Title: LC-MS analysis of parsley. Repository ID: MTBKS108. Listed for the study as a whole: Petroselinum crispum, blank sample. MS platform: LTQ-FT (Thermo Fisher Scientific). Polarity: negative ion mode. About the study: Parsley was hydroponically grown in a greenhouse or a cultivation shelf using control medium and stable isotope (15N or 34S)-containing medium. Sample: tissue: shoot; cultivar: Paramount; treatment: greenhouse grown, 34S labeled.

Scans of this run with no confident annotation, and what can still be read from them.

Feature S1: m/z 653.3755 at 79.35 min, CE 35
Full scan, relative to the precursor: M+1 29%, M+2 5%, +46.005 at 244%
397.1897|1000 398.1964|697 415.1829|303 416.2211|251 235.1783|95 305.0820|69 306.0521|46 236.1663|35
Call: Tentative composition C31H57O14-. A better scan would help confirm this.

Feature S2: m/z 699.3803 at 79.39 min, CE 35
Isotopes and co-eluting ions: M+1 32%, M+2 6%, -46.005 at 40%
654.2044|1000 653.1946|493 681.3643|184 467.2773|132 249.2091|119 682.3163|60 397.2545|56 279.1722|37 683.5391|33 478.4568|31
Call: Tentative composition C32H59O16-. Another ion of the same compound would help confirm this. Some main peaks are unassigned, so the spectrum may be mixed.

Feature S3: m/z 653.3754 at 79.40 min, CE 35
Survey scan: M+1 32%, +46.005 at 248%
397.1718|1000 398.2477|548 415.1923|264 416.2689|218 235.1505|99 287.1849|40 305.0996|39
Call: Tentative composition C31H57O14-. A better scan would help confirm this. Some main peaks are unassigned, so the spectrum may be mixed.

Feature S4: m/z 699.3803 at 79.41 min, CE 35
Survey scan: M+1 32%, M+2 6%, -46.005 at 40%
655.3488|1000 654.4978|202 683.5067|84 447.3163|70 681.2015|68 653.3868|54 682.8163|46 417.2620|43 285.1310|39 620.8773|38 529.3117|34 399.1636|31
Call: Tentative composition C32H59O16-. Another ion of the same compound would help confirm this.

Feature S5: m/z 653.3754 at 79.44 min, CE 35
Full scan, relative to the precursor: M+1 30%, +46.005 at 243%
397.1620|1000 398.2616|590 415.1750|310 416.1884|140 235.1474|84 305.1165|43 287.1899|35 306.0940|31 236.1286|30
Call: Tentative composition C31H57O14-. A better scan would help confirm this. Some main peaks are unassigned, so the spectrum may be mixed.

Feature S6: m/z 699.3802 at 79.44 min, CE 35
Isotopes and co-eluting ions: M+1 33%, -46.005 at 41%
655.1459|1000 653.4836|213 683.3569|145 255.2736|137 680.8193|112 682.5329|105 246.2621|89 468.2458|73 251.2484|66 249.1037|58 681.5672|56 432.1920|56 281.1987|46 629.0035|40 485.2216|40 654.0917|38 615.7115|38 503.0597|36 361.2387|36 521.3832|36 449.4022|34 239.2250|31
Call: Tentative composition C32H59O16-. Another ion of the same compound would help confirm this. Some main peaks are unassigned, so the spectrum may be mixed.

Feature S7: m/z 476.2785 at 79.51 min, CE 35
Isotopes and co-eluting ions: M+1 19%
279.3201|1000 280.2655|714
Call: Tentative composition C23H43NO7P-. Some main peaks are unassigned, so the spectrum may be mixed.

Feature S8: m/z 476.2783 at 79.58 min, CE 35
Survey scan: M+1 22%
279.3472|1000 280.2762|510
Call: Composition C23H43NO7P-; not identified further. A better scan would help confirm this. Some main peaks are unassigned, so the spectrum may be mixed.

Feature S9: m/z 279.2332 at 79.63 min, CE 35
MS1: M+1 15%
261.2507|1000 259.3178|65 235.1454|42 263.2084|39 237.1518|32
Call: Tentative composition C18H31O2-. Some main peaks are unassigned, so the spectrum may be mixed.

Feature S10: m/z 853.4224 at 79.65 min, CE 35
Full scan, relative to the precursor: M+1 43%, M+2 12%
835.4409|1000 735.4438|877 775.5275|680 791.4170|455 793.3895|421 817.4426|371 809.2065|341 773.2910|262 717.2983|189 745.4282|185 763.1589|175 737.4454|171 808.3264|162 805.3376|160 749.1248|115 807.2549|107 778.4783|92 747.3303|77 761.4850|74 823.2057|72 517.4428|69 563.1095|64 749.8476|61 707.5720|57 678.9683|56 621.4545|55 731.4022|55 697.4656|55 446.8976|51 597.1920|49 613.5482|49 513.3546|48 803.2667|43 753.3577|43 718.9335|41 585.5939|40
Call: Tentative composition C43H65O17-. Some main peaks are unassigned, so the spectrum may be mixed.

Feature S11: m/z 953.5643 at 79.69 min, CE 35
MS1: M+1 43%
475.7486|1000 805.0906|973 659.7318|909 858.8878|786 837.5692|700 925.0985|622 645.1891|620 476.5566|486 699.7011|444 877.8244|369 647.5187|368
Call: Tentative composition C46H87N2O14P2-. Another ion of the same compound would help confirm this. Some main peaks are unassigned, so the spectrum may be mixed.

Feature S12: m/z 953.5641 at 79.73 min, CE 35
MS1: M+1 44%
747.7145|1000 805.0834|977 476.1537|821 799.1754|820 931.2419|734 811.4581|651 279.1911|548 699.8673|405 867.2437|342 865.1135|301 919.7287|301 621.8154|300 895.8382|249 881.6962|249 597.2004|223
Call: Tentative composition C46H87N2O14P2-. Another ion of the same compound would help confirm this. Some main peaks are unassigned, so the spectrum may be mixed.

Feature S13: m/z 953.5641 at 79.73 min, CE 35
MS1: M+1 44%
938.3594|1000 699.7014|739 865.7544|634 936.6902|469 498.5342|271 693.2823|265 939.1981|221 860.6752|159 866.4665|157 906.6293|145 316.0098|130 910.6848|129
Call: Tentative composition C46H87N2O14P2-. Another ion of the same compound would help confirm this. Some main peaks are unassigned, so the spectrum may be mixed.

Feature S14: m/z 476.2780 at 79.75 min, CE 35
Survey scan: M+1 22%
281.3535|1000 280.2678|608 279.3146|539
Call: Composition C23H43NO7P-; not identified further. A better scan would help confirm this.

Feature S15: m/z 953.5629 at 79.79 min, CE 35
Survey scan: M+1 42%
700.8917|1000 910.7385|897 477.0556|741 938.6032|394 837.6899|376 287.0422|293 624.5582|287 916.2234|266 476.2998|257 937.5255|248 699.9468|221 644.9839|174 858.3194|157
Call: Tentative composition C46H87N2O14P2-. Another ion of the same compound would help confirm this. Some main peaks are unassigned, so the spectrum may be mixed.
